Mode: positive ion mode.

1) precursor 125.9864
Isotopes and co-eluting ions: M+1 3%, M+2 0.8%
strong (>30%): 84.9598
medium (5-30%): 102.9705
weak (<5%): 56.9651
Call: Reads as calcium adduct ion (CaC3H4NO2+). RT 10.4 min. CE 30.

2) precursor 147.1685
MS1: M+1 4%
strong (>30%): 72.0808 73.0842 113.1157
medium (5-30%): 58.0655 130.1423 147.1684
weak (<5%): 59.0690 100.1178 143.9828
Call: The ion is C7H20N3+. The selected precursor is its M+1 isotope peak. RT 10.4 min. CE 30.

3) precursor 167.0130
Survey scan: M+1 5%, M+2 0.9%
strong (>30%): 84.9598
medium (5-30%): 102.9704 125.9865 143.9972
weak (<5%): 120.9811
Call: Likely inorganic or metal-containing ion. RT 10.4 min. CE 30.

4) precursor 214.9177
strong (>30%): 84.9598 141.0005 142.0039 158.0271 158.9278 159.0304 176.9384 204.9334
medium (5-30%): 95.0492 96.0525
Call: Likely inorganic or metal-containing ion. A better scan would help confirm this. The spectrum may be mixed. RT 10.4 min. CE 30.

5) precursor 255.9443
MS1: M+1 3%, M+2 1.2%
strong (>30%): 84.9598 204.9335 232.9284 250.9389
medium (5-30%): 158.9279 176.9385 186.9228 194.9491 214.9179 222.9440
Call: Likely inorganic or metal-containing ion. RT 10.4 min. CE 30.

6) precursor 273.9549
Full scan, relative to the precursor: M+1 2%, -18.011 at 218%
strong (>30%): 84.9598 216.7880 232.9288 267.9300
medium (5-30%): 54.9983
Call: Likely inorganic or metal-containing ion. RT 10.4 min. CE 30.

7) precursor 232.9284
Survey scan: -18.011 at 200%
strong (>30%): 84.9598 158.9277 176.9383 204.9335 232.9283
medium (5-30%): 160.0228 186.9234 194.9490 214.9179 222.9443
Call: Likely inorganic or metal-containing ion. RT 10.4 min. CE 30.

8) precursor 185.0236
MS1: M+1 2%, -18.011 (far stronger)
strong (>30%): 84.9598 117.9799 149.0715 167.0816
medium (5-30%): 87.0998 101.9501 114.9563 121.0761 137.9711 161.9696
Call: Likely inorganic or metal-containing ion. A better scan would help confirm this. RT 10.4 min. CE 30.

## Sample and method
Sample origin: Arabidopsis thaliana
Instrument: Thermo Q Exactive HF hybrid Orbitrap
Material: plant tissue
Method: HILIC amide, positive mode
Project: Arabidopsis Nit1 knockout metabolomics
